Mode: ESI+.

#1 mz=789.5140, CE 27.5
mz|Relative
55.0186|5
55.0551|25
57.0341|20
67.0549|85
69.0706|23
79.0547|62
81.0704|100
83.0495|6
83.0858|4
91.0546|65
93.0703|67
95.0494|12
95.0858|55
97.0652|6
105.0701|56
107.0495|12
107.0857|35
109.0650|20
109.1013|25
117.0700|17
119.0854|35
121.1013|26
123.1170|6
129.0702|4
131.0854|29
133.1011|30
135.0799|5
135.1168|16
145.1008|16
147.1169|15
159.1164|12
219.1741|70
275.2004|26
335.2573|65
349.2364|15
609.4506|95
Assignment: Losses from the precursor: C6H12O6 to 609.4506. Fragments with one fitting formula: 147.1169 C11H15+, 145.1008 C11H13+, 135.1168 C10H15+, 133.1011 C10H13+, 131.0854 C10H11+, 123.1170 C9H15+, 121.1013 C9H13+, 119.0854 C9H11+, 117.0700 C9H9+, 109.1013 C8H13+, 109.0650 C7H9O+, 107.0857 C8H11+, 107.0495 C7H7O+, 105.0701 C8H9+, 97.0652 C6H9O+, 95.0858 C7H11+, 95.0494 C6H7O+, 93.0703 C7H9+, 91.0546 C7H7+, 83.0495 C5H7O+, 81.0704 C6H9+, 79.0547 C6H7+.

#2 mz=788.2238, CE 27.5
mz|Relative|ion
57.0343|2|
68.9976|1|
71.0498|14|C4H7O+
83.0493|1|
85.0289|14|C4H5O2+
121.0647|1|
129.0549|2|
161.0597|1|
189.0545|4|
199.0388|1|
203.0335|1|
217.0492|21|C12H9O4+
227.0330|1|
245.0440|25|C13H9O5+
255.0290|1|
273.0388|49|C14H9O6+
301.0338|100|C15H9O7+
302.0367|2|
435.0922|2|
463.0862|2|
Assignment: Likely formula C33H38O21 ([M+NH4]+, ion C33H42NO21+). (p = 0.84).

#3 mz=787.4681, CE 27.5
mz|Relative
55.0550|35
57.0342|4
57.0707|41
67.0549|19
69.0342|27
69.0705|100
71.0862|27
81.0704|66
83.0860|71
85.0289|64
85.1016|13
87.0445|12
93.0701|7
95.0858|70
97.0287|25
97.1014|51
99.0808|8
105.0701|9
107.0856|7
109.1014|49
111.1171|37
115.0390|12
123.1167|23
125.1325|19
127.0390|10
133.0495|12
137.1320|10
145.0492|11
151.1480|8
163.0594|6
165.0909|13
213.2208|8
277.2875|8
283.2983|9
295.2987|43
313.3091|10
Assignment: Fragments with one fitting formula: 151.1480 C11H19+, 133.0495 C5H9O4+, 127.0390 C6H7O3+, 125.1325 C9H17+, 123.1167 C9H15+, 115.0390 C5H7O3+, 111.1171 C8H15+, 109.1014 C8H13+, 107.0856 C8H11+, 105.0701 C8H9+, 99.0808 C6H11O+, 97.1014 C7H13+, 97.0287 C5H5O2+, 95.0858 C7H11+, 93.0701 C7H9+, 87.0445 C4H7O2+, 85.1016 C6H13+, 85.0289 C4H5O2+, 83.0860 C6H11+, 81.0704 C6H9+.

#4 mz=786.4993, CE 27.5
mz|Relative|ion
55.0551|26|C4H7+
57.0343|23|C3H5O+
67.0549|100|C5H7+
69.0705|16|C5H9+
71.0497|5|C4H7O+
79.0547|42|C6H7+
81.0340|13|C5H5O+
81.0704|54|C6H9+
83.0859|12|C6H11+
85.0288|7|C4H5O2+
91.0547|29|C7H7+
93.0703|48|C7H9+
95.0495|10|C6H7O+
95.0857|39|C7H11+
105.0701|14|C8H9+
107.0859|22|C8H11+
109.0650|4|C7H9O+
109.1014|57|C8H13+
117.0702|11|C9H9+
119.0856|12|C9H11+
121.0649|5|C8H9O+
121.1014|15|C9H13+
131.0856|14|C10H11+
133.1009|4|
135.1169|10|C10H15+
145.1012|11|C11H13+
149.1324|5|C11H17+
159.1162|4|C12H15+
161.1325|5|C12H17+
173.1173|13|C9H17O3+
223.1330|5|C13H19O3+
229.1431|41|C12H21O4+
297.1693|14|C16H25O5+
335.2577|55|C21H35O3+
489.3568|24|C30H49O5+
557.3806|11|
Assignment: Ion formula probably C41H72NO13+. (p = 0.56).

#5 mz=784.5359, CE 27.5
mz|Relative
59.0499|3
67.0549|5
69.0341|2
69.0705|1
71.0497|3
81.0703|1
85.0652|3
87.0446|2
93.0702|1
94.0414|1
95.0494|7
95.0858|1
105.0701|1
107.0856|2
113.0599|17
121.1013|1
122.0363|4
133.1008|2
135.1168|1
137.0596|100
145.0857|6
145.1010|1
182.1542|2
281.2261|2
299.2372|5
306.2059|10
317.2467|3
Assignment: Fragments with one fitting formula: 145.0857 C7H13O3+, 113.0599 C6H9O2+, 95.0494 C6H7O+.

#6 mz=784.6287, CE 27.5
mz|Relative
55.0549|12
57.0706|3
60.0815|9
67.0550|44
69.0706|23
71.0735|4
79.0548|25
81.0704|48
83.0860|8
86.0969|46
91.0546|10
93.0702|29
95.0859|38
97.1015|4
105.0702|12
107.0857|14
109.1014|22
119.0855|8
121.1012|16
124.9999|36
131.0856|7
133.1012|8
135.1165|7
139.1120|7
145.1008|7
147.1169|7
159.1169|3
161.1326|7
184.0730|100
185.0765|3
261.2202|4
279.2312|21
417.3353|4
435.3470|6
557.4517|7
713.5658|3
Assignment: Fragments with one fitting formula: 161.1326 C12H17+, 147.1169 C11H15+, 145.1008 C11H13+, 139.1120 C9H15O+, 135.1165 C10H15+, 133.1012 C10H13+, 131.0856 C10H11+, 121.1012 C9H13+, 119.0855 C9H11+, 109.1014 C8H13+, 107.0857 C8H11+, 105.0702 C8H9+, 95.0859 C7H11+, 93.0702 C7H9+, 91.0546 C7H7+, 86.0969 C5H12N+, 83.0860 C6H11+, 81.0704 C6H9+, 79.0548 C6H7+.

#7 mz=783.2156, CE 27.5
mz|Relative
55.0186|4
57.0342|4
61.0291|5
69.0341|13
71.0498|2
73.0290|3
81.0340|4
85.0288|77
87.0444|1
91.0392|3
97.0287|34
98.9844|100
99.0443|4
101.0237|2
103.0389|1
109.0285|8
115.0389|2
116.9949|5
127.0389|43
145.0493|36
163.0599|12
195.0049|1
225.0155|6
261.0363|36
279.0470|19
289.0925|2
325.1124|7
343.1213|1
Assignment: Fragments with one fitting formula: 127.0389 C6H7O3+, 109.0285 C6H5O2+, 97.0287 C5H5O2+, 85.0288 C4H5O2+.

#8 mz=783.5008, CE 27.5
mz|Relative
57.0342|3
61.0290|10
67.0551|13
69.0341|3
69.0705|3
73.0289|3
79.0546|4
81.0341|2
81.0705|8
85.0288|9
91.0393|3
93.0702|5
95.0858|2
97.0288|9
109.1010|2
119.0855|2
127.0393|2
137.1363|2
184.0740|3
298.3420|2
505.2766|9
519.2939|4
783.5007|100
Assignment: Fragments with one fitting formula: 127.0393 C6H7O3+, 119.0855 C9H11+, 109.1010 C8H13+, 97.0288 C5H5O2+, 95.0858 C7H11+, 93.0702 C7H9+, 91.0393 C3H7O3+, 85.0288 C4H5O2+, 81.0341 C5H5O+, 79.0546 C6H7+, 73.0289 C3H5O2+, 69.0341 C4H5O+.

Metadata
Organism listed for the study: Crataegus pinnatifida
Mass spectrometer: Q Exactive
Project: Reference metabolome of Crataegus pinnatifida, several tissues, redundant spectra removed
